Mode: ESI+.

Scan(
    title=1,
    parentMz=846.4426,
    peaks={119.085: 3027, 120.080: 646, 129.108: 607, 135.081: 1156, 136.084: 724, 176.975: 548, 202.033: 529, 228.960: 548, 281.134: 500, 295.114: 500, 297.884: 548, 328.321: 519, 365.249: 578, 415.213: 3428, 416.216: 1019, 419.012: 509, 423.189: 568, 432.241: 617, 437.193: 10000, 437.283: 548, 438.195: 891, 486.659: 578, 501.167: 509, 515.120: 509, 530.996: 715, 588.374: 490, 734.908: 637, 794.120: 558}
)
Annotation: Best ion formula, uncertain: C48H64NO12+. This ion alone may not settle the call. Elutes at 6.2 min.
Annotated peaks: 119.085 C9H11+; 120.080 C8H10N+; 135.081 C9H11O+; 281.134 C22H17+; 328.321 C20H42NO2+; 365.249 C25H33O2+; 415.213 C24H31O6+; 437.193 C26H29O6+; 437.283 C32H37O+; 515.120 C25H23O12+; 588.374 C30H54NO10+

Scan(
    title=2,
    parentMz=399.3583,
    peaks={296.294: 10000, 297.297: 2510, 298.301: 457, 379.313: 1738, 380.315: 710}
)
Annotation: [M+H]+ of C23H46N2O3; probably pendecamaine, CCCCCCCCCCCCCCCC(=O)NCCC[N+](C)(C)CC(=O)[O-] or a near isomer. Class: Carboxylic acids and derivatives. Elutes at 6.8 min.
Annotated peaks: 296.294 C19H38NO+
Chance of each structure for C23H46N2O3 [M+H]+: pendecamaine, CCCCCCCCCCCCCCCC(=O)NCCC[N+](C)(C)CC(=O)[O-], p=77%; none of these, p=23%

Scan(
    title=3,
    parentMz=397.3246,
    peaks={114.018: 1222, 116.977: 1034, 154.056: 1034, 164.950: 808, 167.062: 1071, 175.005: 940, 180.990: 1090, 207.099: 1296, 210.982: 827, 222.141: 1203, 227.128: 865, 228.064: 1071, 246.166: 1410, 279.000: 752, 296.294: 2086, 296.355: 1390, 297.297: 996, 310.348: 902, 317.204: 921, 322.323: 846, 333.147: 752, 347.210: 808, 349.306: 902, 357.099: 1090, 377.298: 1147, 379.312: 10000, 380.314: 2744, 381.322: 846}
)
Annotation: Fragments with one fitting formula: 114.018 C4H4NO3+. Ranked ion formulas (unconfirmed): C23H45N2OS+ (32% of fragment height). Elutes at 7.0 min.

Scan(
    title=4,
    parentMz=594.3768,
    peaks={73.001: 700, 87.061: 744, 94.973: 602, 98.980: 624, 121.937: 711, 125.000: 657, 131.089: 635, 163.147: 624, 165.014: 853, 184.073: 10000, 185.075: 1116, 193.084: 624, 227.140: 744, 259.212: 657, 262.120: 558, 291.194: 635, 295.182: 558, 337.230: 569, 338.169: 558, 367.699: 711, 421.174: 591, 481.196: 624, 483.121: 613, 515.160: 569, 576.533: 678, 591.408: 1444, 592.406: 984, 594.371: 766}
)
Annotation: Tentatively the lipid PC 21:1;O (C29H56NO9P, [M+H]+). Elutes at 7.3 min.
Annotated peaks: 125.000 C2H6O4P+; 163.147 C12H19+; 184.073 C5H15NO4P+; 227.140 C9H24O4P+; 262.120 C11H21NO4P+; 291.194 C18H27O3+; 594.371 C29H57NO9P+ (precursor)

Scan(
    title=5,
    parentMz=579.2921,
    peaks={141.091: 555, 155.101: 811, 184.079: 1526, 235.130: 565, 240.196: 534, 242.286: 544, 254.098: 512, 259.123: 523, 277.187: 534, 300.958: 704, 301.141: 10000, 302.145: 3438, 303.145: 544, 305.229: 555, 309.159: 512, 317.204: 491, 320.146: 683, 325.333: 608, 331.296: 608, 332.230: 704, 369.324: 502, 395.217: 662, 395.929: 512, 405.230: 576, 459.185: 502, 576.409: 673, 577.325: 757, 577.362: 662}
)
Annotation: Best ion formula, uncertain: C32H44NaO8+. Elutes at 7.5 min.
Annotated peaks: 141.091 C8H13O2+; 235.130 C12H20NaO3+; 301.141 C16H22NaO4+; 395.217 C23H32NaO4+

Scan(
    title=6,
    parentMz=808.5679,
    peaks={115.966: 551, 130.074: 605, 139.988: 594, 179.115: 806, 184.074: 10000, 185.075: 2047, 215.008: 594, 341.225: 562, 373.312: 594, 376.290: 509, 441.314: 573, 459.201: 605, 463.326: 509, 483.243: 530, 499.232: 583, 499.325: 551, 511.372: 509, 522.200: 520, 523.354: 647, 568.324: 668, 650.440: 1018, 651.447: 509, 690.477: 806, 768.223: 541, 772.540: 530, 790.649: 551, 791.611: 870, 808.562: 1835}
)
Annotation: C42H83NO11P+; most likely C42H82NO11P as [M+H]+. No structure assigned. Class: Glycerophospholipids. Elutes at 8.0 min.
Annotated peaks: 184.074 C5H15NO4P+; 373.312 C25H41O2+; 459.201 C18H36O11P+; 463.326 C24H47O8+; 499.232 C21H40O11P+; 499.325 C27H47O8+; 568.324 C26H51NO10P+; 650.440 C33H65NO9P+; 808.562 C42H83NO11P+ (precursor)
Chance of each structure: CCCCCCCCCCCCCCCC(=O)OCC(COP(=O)([O-])OCC[N+](C)(C)C)OC(=O)CCCCCCCC1OOC(CCCCCCCC)O1 as [M+H]+, p=43%; CCCCCCCCCCCCCCCC(=O)OCC(COP(=O)(O)OCC[N+](C)(C)C)OC(=O)CCCCCCCC1OOOC1CCCCCCCC as [M]+, p=5%; none of these, p=52%

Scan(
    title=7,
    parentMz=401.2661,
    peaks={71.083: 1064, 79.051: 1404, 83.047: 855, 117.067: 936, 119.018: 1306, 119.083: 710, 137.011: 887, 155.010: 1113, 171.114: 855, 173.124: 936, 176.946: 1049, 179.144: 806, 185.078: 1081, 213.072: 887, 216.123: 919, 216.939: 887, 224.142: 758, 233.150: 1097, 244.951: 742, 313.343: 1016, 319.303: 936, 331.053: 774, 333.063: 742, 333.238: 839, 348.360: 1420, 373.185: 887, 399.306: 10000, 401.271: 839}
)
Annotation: Best ion formula, uncertain: C23H38NaO4+. This ion alone may not settle the call. Much of the strong signal is not assigned to this ion. Elutes at 8.1 min.

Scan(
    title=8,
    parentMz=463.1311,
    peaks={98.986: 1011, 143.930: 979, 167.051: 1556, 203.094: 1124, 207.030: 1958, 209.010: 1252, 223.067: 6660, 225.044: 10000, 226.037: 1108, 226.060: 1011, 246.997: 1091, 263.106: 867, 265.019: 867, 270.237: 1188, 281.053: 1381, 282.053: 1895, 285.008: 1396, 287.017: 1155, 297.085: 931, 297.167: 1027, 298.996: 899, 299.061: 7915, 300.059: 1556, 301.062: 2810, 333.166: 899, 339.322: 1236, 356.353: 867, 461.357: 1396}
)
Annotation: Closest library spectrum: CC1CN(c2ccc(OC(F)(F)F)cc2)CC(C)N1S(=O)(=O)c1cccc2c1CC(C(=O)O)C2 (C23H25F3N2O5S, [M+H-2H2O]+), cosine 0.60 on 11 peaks; too weak to name it. Elutes at 8.2 min.

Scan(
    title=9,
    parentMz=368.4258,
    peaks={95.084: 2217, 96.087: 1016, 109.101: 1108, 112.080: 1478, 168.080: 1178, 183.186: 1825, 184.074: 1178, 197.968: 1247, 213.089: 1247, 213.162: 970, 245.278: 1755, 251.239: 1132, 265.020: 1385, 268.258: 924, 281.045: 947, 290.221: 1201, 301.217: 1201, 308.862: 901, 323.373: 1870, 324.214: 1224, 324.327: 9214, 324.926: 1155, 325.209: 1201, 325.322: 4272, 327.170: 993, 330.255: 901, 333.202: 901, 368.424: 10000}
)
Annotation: Best ion formula, uncertain: C25H54N+. A better scan would help confirm this. Much of the strong signal is not assigned to this ion. Elutes at 9.0 min.

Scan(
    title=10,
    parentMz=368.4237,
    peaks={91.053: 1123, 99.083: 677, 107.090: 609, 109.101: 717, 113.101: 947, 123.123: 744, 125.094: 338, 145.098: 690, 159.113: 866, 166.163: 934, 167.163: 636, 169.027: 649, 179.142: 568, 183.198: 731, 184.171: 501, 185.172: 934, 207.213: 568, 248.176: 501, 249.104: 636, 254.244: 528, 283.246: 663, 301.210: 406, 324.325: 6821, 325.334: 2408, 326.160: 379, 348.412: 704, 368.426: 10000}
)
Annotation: Best ion formula, uncertain: C25H54N+. A better scan would help confirm this. Elutes at 9.4 min.

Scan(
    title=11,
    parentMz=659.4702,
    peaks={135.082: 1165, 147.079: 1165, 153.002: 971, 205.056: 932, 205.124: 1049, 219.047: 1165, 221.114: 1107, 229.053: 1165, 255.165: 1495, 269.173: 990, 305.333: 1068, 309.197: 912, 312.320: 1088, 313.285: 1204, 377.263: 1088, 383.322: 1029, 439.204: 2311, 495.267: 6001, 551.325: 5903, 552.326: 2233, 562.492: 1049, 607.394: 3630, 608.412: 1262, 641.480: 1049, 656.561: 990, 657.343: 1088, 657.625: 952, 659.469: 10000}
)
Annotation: Best ion formula, uncertain: C34H68NaO10+. This ion alone may not settle the call. Much of the strong signal is not assigned to this ion. Elutes at 9.6 min.

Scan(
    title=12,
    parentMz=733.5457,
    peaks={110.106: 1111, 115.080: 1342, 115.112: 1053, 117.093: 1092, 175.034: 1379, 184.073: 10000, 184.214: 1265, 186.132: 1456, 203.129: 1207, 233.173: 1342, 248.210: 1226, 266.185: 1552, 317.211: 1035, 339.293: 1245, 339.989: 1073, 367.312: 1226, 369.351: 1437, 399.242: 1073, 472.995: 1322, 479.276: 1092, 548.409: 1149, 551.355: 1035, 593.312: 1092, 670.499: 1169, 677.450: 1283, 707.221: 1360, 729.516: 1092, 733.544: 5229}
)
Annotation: Best ion formula, uncertain: C39H78N2O8P+. Elutes at 10.0 min.
Annotated peaks: 115.112 C7H15O+; 184.073 C5H15NO4P+; 203.129 C10H19O4+; 233.173 C12H25O4+; 317.211 C20H29O3+; 369.351 C27H45+; 479.276 C23H44O8P+; 548.409 C29H59NO6P+; 733.544 C39H78N2O8P+ (precursor)

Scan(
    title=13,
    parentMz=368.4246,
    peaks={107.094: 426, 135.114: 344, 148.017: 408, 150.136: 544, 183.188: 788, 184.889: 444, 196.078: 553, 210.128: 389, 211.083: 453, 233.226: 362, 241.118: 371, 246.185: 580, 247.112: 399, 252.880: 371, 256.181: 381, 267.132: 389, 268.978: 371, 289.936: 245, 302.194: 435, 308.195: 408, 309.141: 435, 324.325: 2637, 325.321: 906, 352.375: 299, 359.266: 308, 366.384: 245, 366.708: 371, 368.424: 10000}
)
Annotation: Best ion formula, uncertain: C25H54N+. Elutes at 10.4 min.

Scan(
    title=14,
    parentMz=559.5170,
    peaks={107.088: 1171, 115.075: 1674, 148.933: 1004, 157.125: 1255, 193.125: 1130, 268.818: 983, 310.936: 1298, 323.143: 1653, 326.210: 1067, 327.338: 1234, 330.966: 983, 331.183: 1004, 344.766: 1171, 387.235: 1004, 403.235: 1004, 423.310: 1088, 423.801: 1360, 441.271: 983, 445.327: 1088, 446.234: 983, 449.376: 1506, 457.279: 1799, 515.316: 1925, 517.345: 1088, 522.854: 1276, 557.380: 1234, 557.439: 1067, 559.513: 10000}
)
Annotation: Best ion formula, uncertain: C34H68N2NaO2+. This ion alone may not settle the call. Much of the strong signal is not assigned to this ion. Elutes at 10.6 min.

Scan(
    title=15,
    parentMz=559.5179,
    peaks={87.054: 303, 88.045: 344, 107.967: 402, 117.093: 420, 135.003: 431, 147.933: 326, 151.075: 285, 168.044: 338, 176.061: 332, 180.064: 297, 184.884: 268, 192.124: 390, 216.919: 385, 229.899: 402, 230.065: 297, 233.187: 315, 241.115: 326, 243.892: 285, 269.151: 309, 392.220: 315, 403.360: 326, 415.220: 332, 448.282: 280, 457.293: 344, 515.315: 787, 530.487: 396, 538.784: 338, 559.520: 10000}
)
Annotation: Best ion formula, uncertain: C34H68N2NaO2+. This ion alone may not settle the call. Elutes at 10.7 min.

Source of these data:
Organism: Mus musculus
Acquired on: maXis
Study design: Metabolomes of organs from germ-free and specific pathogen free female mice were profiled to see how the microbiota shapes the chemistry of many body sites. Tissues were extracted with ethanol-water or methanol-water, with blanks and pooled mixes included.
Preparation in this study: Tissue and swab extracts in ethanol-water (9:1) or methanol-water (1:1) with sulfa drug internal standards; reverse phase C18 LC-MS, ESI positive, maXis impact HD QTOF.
Health: healthy
Sex: female
Extract: ethanol-water (9:1)
Method: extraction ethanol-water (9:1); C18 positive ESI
Genotype: specific pathogen free
Project: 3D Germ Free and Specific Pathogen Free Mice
